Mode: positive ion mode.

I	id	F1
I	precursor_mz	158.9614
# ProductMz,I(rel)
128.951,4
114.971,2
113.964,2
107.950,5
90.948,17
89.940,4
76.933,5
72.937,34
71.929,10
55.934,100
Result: Likely inorganic or metal-containing ion. Observed at 199 s.

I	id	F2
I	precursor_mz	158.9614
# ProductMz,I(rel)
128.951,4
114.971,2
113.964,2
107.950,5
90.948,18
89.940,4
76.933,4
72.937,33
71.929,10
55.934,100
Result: Likely inorganic or metal-containing ion. Observed at 195 s.

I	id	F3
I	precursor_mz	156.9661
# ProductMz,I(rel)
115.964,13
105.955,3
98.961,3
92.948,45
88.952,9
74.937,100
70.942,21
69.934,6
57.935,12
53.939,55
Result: Likely inorganic or metal-containing ion. Observed at 197 s.

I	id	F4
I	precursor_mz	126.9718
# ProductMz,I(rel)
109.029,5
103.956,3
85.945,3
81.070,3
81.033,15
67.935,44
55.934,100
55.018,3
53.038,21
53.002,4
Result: Reads as iron adduct ion (FeC3H5NO+). Observed at 191 s.

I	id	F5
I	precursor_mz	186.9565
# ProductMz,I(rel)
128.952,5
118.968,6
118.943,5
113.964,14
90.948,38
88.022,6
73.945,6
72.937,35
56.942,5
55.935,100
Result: Likely inorganic or metal-containing ion. Observed at 189 s.

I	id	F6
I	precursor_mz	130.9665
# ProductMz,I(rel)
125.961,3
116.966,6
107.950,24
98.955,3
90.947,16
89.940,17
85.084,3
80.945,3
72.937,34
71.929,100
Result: Likely inorganic or metal-containing ion. Observed at 199 s.

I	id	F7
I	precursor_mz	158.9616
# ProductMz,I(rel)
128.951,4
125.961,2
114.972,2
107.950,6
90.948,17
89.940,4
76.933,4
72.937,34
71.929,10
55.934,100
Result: Likely inorganic or metal-containing ion. Observed at 189 s.

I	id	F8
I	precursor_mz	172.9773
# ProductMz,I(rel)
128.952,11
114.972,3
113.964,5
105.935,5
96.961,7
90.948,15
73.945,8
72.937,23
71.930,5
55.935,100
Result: Likely inorganic or metal-containing ion. Observed at 196 s.

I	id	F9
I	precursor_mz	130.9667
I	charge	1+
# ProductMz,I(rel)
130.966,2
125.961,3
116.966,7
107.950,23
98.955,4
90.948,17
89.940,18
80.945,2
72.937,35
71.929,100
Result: Likely inorganic or metal-containing ion. Observed at 189 s.

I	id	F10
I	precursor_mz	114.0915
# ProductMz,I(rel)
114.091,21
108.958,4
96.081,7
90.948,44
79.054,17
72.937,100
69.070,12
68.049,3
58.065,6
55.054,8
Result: Ion formula C6H12NO+; adduct and structure open. Some main peaks are unassigned, so the spectrum may be mixed. Observed at 188 s.

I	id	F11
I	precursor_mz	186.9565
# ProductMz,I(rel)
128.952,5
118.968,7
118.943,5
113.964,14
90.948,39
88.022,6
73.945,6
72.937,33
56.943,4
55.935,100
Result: Likely inorganic or metal-containing ion. Observed at 200 s.

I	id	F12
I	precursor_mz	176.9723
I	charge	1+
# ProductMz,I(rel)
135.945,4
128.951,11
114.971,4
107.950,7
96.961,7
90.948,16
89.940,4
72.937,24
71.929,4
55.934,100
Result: Likely inorganic or metal-containing ion. Observed at 190 s.

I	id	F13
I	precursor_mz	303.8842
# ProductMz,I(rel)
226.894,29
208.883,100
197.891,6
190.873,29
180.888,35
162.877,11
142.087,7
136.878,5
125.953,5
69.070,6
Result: Likely inorganic or metal-containing ion. Observed at 197 s.

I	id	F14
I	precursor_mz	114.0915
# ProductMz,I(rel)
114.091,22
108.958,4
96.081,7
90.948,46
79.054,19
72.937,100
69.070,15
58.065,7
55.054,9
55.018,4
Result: Ion formula C6H12NO+; adduct and structure open. Some main peaks are unassigned, so the spectrum may be mixed. Observed at 201 s.

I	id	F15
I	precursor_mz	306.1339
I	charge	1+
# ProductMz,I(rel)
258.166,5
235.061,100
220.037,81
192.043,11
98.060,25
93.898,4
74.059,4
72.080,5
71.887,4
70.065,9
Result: Tentatively COc1c(C=CC(=O)N2CCCC2)cc2c(c1OC)OCO2 or a related isomer (C16H19NO5, [M+H]+). Observed at 195 s.
Ranked candidates for C16H19NO5 [M+H]+: COc1c(C=CC(=O)N2CCCC2)cc2c(c1OC)OCO2, p=0.23; COc1cc(C=CC(=O)N2CCCC2)c(OC)c2c1OCO2, p=0.23; not listed, p=0.54
Assigned peaks: 70.065 = C4H8N+; 72.080 = C4H10N+; 74.059 = C3H8NO+; 98.060 = C5H8NO+; 192.043 = C10H8O4+•; 220.037 = C11H8O5+•; 235.061 = C12H11O5+ (loss of C4H9N)

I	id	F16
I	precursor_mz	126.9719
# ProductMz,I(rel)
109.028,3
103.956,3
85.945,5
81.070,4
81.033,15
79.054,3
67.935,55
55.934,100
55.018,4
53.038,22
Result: Reads as iron adduct ion (FeC3H5NO+). Observed at 187 s.

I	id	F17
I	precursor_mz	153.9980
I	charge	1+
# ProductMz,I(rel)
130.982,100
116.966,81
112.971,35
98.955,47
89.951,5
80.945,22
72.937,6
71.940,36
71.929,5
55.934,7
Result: Likely inorganic or metal-containing ion. Observed at 190 s.

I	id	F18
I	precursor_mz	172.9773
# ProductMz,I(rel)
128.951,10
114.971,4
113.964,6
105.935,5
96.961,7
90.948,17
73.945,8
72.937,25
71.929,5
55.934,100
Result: Likely inorganic or metal-containing ion. Observed at 189 s.

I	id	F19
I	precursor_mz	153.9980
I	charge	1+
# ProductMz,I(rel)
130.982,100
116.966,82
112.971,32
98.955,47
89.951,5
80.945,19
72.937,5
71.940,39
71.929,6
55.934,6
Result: Likely inorganic or metal-containing ion. Observed at 200 s.

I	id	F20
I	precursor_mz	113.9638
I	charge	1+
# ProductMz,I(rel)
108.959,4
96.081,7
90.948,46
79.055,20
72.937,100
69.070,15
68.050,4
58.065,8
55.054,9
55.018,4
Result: Reads as iron adduct ion (FeC2H4NO+). Observed at 200 s.

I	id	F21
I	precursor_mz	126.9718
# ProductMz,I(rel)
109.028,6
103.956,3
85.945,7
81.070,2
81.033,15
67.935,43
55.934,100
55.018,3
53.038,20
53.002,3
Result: Reads as iron adduct ion (FeC3H5NO+). Observed at 197 s.

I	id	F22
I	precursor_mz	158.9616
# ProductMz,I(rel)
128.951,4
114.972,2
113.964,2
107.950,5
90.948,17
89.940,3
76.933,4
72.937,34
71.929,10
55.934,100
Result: Likely inorganic or metal-containing ion. Observed at 185 s.

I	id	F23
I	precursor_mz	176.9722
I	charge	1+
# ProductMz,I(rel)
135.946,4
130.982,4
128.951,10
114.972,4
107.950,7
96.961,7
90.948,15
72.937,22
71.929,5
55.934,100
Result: Likely inorganic or metal-containing ion. Observed at 200 s.

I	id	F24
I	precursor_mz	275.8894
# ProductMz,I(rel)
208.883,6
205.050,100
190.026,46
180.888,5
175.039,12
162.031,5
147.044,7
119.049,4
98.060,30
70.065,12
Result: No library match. No confident formula. By mass alone: 70.065 C4H8N+. Observed at 197 s.

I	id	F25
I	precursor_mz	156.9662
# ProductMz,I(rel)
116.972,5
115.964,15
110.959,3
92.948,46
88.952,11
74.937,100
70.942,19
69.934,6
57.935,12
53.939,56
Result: Likely inorganic or metal-containing ion. Observed at 188 s.

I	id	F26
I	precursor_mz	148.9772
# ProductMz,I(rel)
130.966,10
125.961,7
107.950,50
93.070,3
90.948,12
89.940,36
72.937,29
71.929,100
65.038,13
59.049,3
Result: Likely inorganic or metal-containing ion. Observed at 191 s.

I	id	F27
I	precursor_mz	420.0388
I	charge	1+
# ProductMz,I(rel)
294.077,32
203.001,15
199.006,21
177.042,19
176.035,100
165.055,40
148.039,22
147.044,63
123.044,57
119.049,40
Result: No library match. Formula candidates: C18H14NO9S+, score 0.90. Assuming C18H14NO9S+: fragments: 203.001 C7H7O5S+, 199.006 C8H7O4S+, 176.035 C9H6NO3+, 165.055 C9H9O3+, 147.044 C9H7O2+, 123.044 C7H7O2+, 119.049 C8H7O+. Observed at 197 s.

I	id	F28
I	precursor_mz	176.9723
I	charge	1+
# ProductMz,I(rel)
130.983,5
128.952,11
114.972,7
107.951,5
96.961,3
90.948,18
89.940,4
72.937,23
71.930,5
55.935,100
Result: Likely inorganic or metal-containing ion. Observed at 196 s.

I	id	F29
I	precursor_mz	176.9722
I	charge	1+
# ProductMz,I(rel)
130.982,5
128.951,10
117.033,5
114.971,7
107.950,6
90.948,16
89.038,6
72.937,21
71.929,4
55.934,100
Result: Likely inorganic or metal-containing ion. Observed at 194 s.

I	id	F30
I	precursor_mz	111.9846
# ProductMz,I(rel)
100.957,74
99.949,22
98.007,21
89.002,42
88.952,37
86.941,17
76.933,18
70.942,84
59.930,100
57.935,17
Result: Likely inorganic or metal-containing ion. Observed at 191 s.

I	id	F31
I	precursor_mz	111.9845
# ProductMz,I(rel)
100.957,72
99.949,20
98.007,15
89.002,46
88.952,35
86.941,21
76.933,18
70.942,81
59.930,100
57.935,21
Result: Likely inorganic or metal-containing ion. Observed at 195 s.

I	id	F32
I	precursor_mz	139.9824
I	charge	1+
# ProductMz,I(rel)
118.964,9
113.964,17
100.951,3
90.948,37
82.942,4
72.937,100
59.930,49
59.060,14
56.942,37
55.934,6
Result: Likely inorganic or metal-containing ion. Observed at 190 s.

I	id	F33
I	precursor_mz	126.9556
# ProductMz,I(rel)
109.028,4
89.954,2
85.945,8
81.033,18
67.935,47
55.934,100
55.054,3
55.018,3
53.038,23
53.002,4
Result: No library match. No confident formula. Observed at 196 s.

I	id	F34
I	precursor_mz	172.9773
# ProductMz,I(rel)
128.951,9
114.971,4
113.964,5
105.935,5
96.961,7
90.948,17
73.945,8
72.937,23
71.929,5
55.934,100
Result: Likely inorganic or metal-containing ion. Observed at 200 s.

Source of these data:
Organism or sample type: Piper
Acquired on: Orbitrap ID-X
Preparation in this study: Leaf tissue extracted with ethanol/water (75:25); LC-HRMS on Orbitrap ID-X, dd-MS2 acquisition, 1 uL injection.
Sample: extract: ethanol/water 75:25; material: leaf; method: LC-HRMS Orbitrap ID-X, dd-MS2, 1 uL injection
Study: Piper Plants LC-HRMS Screening
Accession: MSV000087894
